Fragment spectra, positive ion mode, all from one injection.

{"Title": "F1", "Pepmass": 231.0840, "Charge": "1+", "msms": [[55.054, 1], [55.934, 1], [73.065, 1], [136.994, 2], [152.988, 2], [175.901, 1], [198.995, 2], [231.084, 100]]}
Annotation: The ion is C8H16NaO6+. This ion alone may not settle the call. RT = 1.0 min Collision energy 60.

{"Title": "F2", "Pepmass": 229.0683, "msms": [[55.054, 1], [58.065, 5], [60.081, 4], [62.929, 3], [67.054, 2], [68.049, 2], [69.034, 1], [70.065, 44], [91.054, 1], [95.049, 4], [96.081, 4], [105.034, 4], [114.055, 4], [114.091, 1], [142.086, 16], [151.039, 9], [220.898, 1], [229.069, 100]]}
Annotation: Low-mass fragments fit 70.065 C4H8N+, 68.049 C4H6N+, 58.065 C3H8N+. Commonly read as 70.065 (proline immonium), though other structures fit. No confident formula. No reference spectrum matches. RT = 1.0 min Collision energy 60.

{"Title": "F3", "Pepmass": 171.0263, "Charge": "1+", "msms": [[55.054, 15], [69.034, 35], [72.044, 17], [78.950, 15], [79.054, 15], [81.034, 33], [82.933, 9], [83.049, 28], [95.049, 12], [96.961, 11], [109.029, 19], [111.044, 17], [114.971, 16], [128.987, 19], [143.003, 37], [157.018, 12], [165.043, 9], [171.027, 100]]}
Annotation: The ion is C5H8NaO5+. RT = 0.9 min Collision energy 60.

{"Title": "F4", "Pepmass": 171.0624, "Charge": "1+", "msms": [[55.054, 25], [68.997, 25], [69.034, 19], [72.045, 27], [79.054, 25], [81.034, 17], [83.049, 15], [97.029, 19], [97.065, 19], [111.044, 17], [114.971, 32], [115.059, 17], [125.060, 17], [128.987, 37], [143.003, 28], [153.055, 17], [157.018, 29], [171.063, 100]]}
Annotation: Ion formula probably C6H12NaO4+. This ion alone may not settle the call. RT = 0.8 min Collision energy 60.

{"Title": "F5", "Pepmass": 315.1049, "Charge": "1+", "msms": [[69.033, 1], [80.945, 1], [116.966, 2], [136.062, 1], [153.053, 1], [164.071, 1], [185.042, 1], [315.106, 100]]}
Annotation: Mass differences fit C6H10O5 to 153.053. Fragment formulas: 185.042 C6H10NaO5+, 153.053 C6H10NaO3+, 69.033 C4H5O+. Ion C12H20NaO8+, likely [M+Na]+ of C12H20O8; structure open. RT = 0.9 min Collision energy 60.

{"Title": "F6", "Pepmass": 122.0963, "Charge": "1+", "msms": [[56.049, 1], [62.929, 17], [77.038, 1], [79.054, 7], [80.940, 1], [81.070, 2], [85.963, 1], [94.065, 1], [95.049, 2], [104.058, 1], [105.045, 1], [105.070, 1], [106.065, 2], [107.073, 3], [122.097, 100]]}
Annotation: Assigned ions: 106.065 C7H8N+, 94.065 C6H8N+, 81.070 C6H9+, 79.054 C6H7+, 56.049 C3H6N+. Ion C8H12N+, likely [M+H]+ of C8H11N; structure open. RT = 0.9 min Collision energy 60.

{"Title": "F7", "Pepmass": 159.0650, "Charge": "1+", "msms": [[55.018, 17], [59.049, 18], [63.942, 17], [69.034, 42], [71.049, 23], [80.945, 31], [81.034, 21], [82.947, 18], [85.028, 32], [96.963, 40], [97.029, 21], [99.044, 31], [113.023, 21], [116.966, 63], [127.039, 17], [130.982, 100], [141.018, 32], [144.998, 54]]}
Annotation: Mass differences fit C2H4O2 to 99.044. Fragments: 99.044 C5H7O2+, 85.028 C4H5O2+, 69.034 C4H5O+. Ion formula probably C7H11O4+. Much of the strong signal is not assigned to this ion. The spectrum may be mixed. RT = 0.8 min Collision energy 60.

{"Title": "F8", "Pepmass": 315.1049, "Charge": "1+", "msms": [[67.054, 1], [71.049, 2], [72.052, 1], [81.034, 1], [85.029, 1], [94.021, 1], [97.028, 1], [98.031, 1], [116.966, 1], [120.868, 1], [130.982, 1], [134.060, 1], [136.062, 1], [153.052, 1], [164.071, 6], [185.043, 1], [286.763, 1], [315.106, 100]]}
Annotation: Mass differences fit C6H10O5 to 153.052. Ion formula probably C12H20NaO8+. This scan alone may not settle the call. RT = 0.7 min Collision energy 60.

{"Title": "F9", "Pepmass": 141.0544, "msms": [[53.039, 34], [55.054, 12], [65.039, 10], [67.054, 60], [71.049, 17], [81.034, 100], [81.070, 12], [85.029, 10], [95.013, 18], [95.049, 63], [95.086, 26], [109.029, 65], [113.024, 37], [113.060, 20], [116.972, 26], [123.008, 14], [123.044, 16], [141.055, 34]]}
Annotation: Mass differences fit CH4O to 109.029, CH2O2 to 95.049, C2H4O2 to 81.034, C2H2O3 to 67.054. Peaks explained: 109.029 C6H5O2+, 95.049 C6H7O+, 81.034 C5H5O+. Ion C7H9O3+, likely [M+H]+ of C7H8O3; structure open. The spectrum may be mixed. RT = 0.8 min Collision energy 60.

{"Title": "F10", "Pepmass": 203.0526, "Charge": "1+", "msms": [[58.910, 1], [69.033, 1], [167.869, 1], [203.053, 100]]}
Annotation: The ion is C6H12NaO6+. This scan alone may not settle the call. RT = 0.8 min Collision energy 60.

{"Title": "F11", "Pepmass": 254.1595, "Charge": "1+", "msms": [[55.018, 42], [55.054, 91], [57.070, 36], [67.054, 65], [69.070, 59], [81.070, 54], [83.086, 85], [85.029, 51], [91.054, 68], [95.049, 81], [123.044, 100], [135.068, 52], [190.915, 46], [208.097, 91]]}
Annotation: Ion formula probably C10H24NO6+. This scan alone may not settle the call. RT = 0.7 min Collision energy 60.

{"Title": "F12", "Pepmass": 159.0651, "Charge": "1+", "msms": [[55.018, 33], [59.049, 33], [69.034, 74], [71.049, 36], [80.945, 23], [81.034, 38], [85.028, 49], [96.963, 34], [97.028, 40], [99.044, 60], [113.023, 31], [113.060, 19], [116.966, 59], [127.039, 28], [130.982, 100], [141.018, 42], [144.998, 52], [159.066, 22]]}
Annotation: Mass differences fit C2H6O to 113.023, C2H4O2 to 99.044. Fragments: 99.044 C5H7O2+, 97.028 C5H5O2+, 85.028 C4H5O2+, 69.034 C4H5O+. The ion is C7H11O4+. The spectrum may be mixed. RT = 1.0 min Collision energy 60.

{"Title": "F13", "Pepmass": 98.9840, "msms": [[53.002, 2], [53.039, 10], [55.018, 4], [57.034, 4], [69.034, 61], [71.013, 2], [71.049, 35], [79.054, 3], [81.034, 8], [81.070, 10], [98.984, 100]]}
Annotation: No confident formula. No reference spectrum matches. The spectrum may be mixed. RT = 0.7 min Collision energy 60.

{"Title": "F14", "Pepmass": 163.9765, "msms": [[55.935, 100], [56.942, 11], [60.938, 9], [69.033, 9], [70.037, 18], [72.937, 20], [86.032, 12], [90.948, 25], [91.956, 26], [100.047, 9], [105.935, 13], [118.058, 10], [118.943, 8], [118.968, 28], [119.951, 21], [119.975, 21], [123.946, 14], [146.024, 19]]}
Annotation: Reads as inorganic or metal-containing ion. RT = 1.0 min Collision energy 60.

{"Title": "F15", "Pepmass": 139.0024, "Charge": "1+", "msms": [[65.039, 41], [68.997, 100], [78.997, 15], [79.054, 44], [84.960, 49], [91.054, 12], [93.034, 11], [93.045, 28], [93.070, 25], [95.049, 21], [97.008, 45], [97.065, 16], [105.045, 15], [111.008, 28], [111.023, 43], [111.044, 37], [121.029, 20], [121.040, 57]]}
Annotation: Fragment formulas: 111.008 C5H3O3+, 68.997 C3HO2+. Ion formula probably C6H3O4+. Much of the strong signal is not assigned to this ion. The spectrum may be mixed. RT = 0.8 min Collision energy 60.

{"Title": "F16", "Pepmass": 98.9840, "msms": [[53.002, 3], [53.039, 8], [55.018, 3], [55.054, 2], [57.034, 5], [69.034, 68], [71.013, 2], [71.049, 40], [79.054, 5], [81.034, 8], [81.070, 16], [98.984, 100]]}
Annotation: No confident formula. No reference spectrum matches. The spectrum may be mixed. RT = 0.8 min Collision energy 60.

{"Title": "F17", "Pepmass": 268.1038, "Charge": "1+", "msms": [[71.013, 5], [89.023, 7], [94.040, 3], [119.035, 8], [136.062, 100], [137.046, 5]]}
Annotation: Mass differences fit C5H8O4 to 136.062. Assigned ions: 136.062 C5H6N5+, 119.035 C5H3N4+, 89.023 C3H5O3+, 71.013 C3H3O2+. [M+H]+ of C10H13N5O4; a weak lead is Adenosine, Nc1ncnc2c1ncn2C1OC(CO)C(O)C1O or something close to it. Class: Purine nucleosides. RT = 0.7 min Collision energy 60.
Ranked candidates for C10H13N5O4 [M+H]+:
- Adenosine, Nc1ncnc2c1ncn2C1OC(CO)C(O)C1O (0.47)
- other (0.53)

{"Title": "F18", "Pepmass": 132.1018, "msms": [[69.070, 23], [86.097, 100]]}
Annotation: Mass differences fit CH2O2 to 86.097. Peaks explained: 86.097 C5H12N+, 69.070 C5H9+. [M+H]+ of C6H13NO2; probably Isoleucine, CCC(C)C(N)C(=O)O or a near isomer. Class: Carboxylic acids and derivatives. RT = 0.9 min Collision energy 60.
Ranked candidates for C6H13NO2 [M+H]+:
- Isoleucine, CCC(C)C(N)C(=O)O (0.83)
- other (0.17)

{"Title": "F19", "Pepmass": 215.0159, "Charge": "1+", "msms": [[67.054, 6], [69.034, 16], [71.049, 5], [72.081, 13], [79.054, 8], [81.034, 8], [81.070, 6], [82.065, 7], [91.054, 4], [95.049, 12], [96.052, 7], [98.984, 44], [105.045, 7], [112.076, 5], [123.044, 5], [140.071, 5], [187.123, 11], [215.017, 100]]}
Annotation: [M+Na]+ of C6H8O7; best candidate, uncertain: Citric acid, O=C(O)CC(O)(CC(=O)O)C(=O)O. This ion alone may not settle the call. RT = 0.5 min Collision energy 60.

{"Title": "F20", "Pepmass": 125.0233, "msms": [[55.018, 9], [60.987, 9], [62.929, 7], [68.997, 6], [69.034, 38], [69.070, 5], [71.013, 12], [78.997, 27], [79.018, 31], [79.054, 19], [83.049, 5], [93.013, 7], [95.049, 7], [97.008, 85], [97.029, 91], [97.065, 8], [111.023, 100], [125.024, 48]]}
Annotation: Mass differences fit CO to 97.029, CH2O2 to 79.018. Peaks explained: 97.029 C5H5O2+, 79.018 C5H3O+, 69.034 C4H5O+. Ion formula probably C6H5O3+. The spectrum may be mixed. RT = 0.9 min Collision energy 60.

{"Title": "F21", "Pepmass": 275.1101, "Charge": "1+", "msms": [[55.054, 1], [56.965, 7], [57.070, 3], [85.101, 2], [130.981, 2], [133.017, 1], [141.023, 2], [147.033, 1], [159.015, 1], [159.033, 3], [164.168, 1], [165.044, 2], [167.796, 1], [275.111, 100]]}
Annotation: Ion formula probably C10H20NaO7+. This scan alone may not settle the call. RT = 1.0 min Collision energy 60.

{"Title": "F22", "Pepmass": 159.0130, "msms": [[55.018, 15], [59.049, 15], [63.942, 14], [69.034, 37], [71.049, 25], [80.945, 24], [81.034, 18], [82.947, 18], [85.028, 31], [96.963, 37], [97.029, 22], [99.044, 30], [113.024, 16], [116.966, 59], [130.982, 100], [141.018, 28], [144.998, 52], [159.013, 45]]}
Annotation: Reads as inorganic or metal-containing ion. This scan alone may not settle the call. The spectrum may be mixed. RT = 0.9 min Collision energy 60.

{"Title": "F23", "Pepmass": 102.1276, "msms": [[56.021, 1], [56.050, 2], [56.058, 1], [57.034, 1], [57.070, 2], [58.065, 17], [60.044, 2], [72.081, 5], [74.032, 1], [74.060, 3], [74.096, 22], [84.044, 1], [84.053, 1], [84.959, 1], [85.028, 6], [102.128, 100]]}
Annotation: Mass differences fit C2H4 to 74.096. Main product ions: 74.096 C4H12N+, 72.081 C4H10N+, 58.065 C3H8N+, 57.070 C4H9+. Ion C6H16N+, likely [M+H]+ of C6H15N; structure open. Class: Organonitrogen compounds. RT = 0.8 min Collision energy 60.
Ranked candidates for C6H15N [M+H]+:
- Triethylamine, CCN(CC)CC (0.55)
- other (0.45)

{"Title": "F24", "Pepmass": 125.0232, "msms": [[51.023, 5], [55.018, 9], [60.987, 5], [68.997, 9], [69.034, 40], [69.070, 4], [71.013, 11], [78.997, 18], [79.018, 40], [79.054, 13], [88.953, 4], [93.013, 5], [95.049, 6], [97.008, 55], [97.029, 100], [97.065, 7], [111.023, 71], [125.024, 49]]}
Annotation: Mass differences fit CO to 97.029, CH2O2 to 79.018. Fragments: 97.029 C5H5O2+, 79.018 C5H3O+, 71.013 C3H3O2+, 69.034 C4H5O+, 68.997 C3HO2+, 55.018 C3H3O+. Ion formula probably C6H5O3+. RT = 0.8 min Collision energy 60.
Ranked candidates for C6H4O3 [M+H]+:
- 4-oxopyran-3-carbaldehyde, O=Cc1coccc1=O (0.13)
- O=C1C=CC(O)=CC1=O (in silico) (0.06)
- other (0.81)

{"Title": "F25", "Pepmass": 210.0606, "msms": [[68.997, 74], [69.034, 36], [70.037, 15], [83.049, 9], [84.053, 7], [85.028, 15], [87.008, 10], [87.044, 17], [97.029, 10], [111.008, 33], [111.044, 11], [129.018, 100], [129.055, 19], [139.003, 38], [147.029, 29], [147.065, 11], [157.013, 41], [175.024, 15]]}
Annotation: Mass differences fit H2O + NH3 to 175.024. Main product ions: 129.018 C5H5O4+, 68.997 C3HO2+. [M+NH4]+ of C6H8O7; best candidate, uncertain: Citric acid, O=C(O)CC(O)(CC(=O)O)C(=O)O. RT = 0.6 min Collision energy 60.
Ranked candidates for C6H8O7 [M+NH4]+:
- Citric acid, O=C(O)CC(O)(CC(=O)O)C(=O)O (0.55)
- 2-(dioxiran-3-ylmethyl)-2-hydroxybutanedioic acid, O=C(O)CC(O)(CC1OO1)C(=O)O (0.08)
- 2-[(3R)-3,5,5-trihydroxy-2-oxooxolan-3-yl]acetic acid, O=C(O)CC1(O)CC(O)(O)OC1=O (0.07)
- other (0.30)

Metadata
Instrument: Thermo Q Exactive Orbitrap
Sample metadata: run type: pooled QC; method: positive mode, data-dependent top5 MS2; material: Plant; chromatography: Reversed phase; ACQUITY UPLC BEH C18 (100 x 2.1mm,1.7um)
Title: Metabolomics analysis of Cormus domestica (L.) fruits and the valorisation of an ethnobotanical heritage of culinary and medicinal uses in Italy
